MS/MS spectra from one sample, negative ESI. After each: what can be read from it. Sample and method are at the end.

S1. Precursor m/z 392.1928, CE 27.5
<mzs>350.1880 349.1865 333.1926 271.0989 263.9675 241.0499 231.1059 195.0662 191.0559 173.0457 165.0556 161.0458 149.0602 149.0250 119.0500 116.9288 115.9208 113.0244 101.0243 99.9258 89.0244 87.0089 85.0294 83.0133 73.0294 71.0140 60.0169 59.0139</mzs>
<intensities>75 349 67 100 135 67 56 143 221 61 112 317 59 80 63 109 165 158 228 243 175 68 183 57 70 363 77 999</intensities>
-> Ion C17H30NO9-, likely [M-H]- of C17H31NO9; structure open.
Assigned peaks: 59.0139 = C2H3O2-; 71.0140 = C3H3O2-; 73.0294 = C3H5O2-; 83.0133 = C4H3O2-; 85.0294 = C4H5O2-; 87.0089 = C3H3O3-; 89.0244 = C3H5O3-; 101.0243 = C4H5O3-; 113.0244 = C5H5O3-; 119.0500 = C8H7O-; 149.0250 = C8H5O3-; 149.0602 = C9H9O2-; 161.0458 = C6H9O5-; 165.0556 = C9H9O3-; 173.0457 = C7H9O5-; 191.0559 = C7H11O6-; 195.0662 = C10H11O4- (loss of C7H19NO5); 333.1926 = C16H29O7- (loss of CHNO2); 349.1865 = C16H29O8- (loss of HNCO)

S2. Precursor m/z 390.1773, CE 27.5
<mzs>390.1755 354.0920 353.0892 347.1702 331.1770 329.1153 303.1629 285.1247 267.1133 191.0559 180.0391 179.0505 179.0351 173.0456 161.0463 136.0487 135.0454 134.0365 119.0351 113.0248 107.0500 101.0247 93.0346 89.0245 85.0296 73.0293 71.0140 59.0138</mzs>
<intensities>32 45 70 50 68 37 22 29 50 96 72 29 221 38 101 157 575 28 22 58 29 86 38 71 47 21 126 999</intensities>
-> Tentative formulas, best first: C17H28NO9-, score 0.89. If C17H28NO9-: assigned ions: 331.1770 C16H27O7-, 191.0559 C7H11O6-, 179.0351 C9H7O4-, 161.0463 C6H9O5-, 135.0454 C8H7O2-, 113.0248 C5H5O3-, 101.0247 C4H5O3-, 89.0245 C3H5O3-, 85.0296 C4H5O2-, 71.0140 C3H3O2-, 59.0138 C2H3O2-. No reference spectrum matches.

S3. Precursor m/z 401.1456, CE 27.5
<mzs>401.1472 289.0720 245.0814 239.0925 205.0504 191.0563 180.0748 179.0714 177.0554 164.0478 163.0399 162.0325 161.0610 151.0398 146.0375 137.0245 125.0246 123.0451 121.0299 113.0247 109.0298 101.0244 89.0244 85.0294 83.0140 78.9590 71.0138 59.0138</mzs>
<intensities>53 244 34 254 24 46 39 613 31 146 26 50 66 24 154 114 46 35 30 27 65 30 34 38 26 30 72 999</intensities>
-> Tentatively coniferin, COc1cc(C=CCO)ccc1OC1OC(CO)C(O)C(O)C1O or a related isomer (C16H22O8, [M+CH3COO]-). Likely class: Organooxygen compounds.
Structure candidates for C16H22O8 [M+CH3COO]-, most likely first: coniferin, COc1cc(C=CCO)ccc1OC1OC(CO)C(O)C(O)C1O, p=0.61; COc1ccc(C=CCO)cc1OC1OC(CO)C(O)C(O)C1O, p=0.03; other, p=0.36
Assigned peaks: 59.0138 = C2H3O2-; 71.0138 = C3H3O2-; 109.0298 = C6H5O2-; 125.0246 = C6H5O3-; 137.0245 = C7H5O3-; 146.0375 = C9H6O2-•; 161.0610 = C10H9O2-; 164.0478 = C9H8O3-•; 179.0714 = C10H11O3-; 191.0563 = C7H11O6-; 239.0925 = C12H15O5- (loss of C6H10O5); 289.0720 = C15H13O6- (loss of C3H12O4); 401.1472 = C18H25O10- (precursor)

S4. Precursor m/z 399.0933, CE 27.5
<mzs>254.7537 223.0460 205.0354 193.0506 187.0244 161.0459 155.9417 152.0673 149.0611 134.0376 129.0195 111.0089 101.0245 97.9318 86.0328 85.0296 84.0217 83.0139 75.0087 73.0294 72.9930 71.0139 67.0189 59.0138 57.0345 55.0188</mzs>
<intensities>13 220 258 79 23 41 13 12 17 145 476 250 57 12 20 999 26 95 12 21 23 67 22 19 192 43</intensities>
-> Tentatively COc1cc(C=CC(=O)OC(C(=O)O)C(O)C(OC)C(O)C(=O)O)ccc1O or a related isomer (C17H20O11, [M-H]-).
Structure candidates for C17H20O11 [M-H]-, most likely first: COc1cc(C=CC(=O)OC(C(=O)O)C(O)C(OC)C(O)C(=O)O)ccc1O, p=0.23; other, p=0.77
Assigned peaks: 55.0188 = C3H3O-; 57.0345 = C3H5O-; 71.0139 = C3H3O2-; 83.0139 = C4H3O2-; 85.0296 = C4H5O2-; 101.0245 = C4H5O3-; 111.0089 = C5H3O3-; 129.0195 = C5H5O4-; 134.0376 = C8H6O2-•; 161.0459 = C6H9O5-; 193.0506 = C10H9O4-; 205.0354 = C7H9O7- (loss of C10H10O4); 223.0460 = C7H11O8- (loss of C10H8O3)

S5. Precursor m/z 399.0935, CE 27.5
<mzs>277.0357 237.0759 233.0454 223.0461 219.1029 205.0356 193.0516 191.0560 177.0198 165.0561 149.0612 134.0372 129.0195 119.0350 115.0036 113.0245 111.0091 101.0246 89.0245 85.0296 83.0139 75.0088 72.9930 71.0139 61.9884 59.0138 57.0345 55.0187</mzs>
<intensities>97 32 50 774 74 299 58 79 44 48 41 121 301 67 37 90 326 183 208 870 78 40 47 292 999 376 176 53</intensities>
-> Ion formula C17H19O11-; adduct and structure open.
Assigned peaks: 55.0187 = C3H3O-; 57.0345 = C3H5O-; 59.0138 = C2H3O2-; 71.0139 = C3H3O2-; 72.9930 = C2HO3-; 75.0088 = C2H3O3-; 83.0139 = C4H3O2-; 85.0296 = C4H5O2-; 89.0245 = C3H5O3-; 101.0246 = C4H5O3-; 111.0091 = C5H3O3-; 113.0245 = C5H5O3-; 119.0350 = C4H7O4-; 129.0195 = C5H5O4-; 134.0372 = C8H6O2-•; 149.0612 = C9H9O2-; 165.0561 = C9H9O3-; 177.0198 = C9H5O4-; 191.0560 = C7H11O6-; 193.0516 = C10H9O4-; 205.0356 = C7H9O7- (loss of C10H10O4); 219.1029 = C13H15O3- (loss of C4H4O8); 223.0461 = C7H11O8- (loss of C10H8O3); 233.0454 = C12H9O5- (loss of C5H10O6); 277.0357 = C13H9O7- (loss of C4H10O4)

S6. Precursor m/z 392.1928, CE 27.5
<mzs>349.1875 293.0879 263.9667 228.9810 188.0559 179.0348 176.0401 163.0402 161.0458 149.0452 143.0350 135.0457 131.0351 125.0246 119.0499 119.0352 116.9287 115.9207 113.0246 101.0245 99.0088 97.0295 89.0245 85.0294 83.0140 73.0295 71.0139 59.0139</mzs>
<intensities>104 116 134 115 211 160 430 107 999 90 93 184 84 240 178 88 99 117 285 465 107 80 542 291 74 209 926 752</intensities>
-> Ion formula probably C17H30NO9-.
Assigned peaks: 59.0139 = C2H3O2-; 71.0139 = C3H3O2-; 73.0295 = C3H5O2-; 83.0140 = C4H3O2-; 85.0294 = C4H5O2-; 89.0245 = C3H5O3-; 97.0295 = C5H5O2-; 99.0088 = C4H3O3-; 101.0245 = C4H5O3-; 113.0246 = C5H5O3-; 119.0352 = C4H7O4-; 119.0499 = C8H7O-; 125.0246 = C6H5O3-; 131.0351 = C5H7O4-; 135.0457 = C8H7O2-; 143.0350 = C6H7O4-; 149.0452 = C5H9O5-; 161.0458 = C6H9O5-; 163.0402 = C9H7O3-; 179.0348 = C9H7O4-; 188.0559 = C7H10NO5-; 293.0879 = C11H17O9- (loss of C6H13N); 349.1875 = C16H29O8- (loss of HNCO)

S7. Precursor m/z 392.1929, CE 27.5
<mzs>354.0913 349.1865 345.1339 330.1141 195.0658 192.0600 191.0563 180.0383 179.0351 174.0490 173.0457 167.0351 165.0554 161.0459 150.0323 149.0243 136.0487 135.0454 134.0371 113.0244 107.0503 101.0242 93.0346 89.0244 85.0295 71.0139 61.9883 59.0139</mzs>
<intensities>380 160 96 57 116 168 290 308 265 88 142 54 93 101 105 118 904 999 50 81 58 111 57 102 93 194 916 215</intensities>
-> Mass differences fit HNCO to 349.1865. Fragments with one fitting formula: 173.0457 C7H9O5-, 161.0459 C6H9O5-, 149.0243 C8H5O3-, 113.0244 C5H5O3-, 107.0503 C7H7O-, 101.0242 C4H5O3-, 93.0346 C6H5O-, 89.0244 C3H5O3-, 85.0295 C4H5O2-, 71.0139 C3H3O2-, 59.0139 C2H3O2-. No formula scored well. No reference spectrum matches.

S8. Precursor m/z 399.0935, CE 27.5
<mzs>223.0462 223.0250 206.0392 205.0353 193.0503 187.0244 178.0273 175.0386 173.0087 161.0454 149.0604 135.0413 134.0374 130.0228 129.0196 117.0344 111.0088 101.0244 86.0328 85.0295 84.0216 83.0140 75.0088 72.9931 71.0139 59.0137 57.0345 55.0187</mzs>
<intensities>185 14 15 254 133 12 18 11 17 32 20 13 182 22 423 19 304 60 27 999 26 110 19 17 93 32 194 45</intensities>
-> Tentatively COc1cc(C=CC(=O)OC(C(=O)O)C(O)C(OC)C(O)C(=O)O)ccc1O or a related isomer (C17H20O11, [M-H]-).
Structure candidates for C17H20O11 [M-H]-, most likely first: COc1cc(C=CC(=O)OC(C(=O)O)C(O)C(OC)C(O)C(=O)O)ccc1O, p=0.23; other, p=0.77
Assigned peaks: 55.0187 = C3H3O-; 57.0345 = C3H5O-; 71.0139 = C3H3O2-; 83.0140 = C4H3O2-; 85.0295 = C4H5O2-; 101.0244 = C4H5O3-; 111.0088 = C5H3O3-; 129.0196 = C5H5O4-; 134.0374 = C8H6O2-•; 193.0503 = C10H9O4-; 205.0353 = C7H9O7- (loss of C10H10O4); 223.0462 = C7H11O8- (loss of C10H8O3)

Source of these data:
Study organism: Schisandra chinensis
Mass spectrometer: Q Exactive
Dataset: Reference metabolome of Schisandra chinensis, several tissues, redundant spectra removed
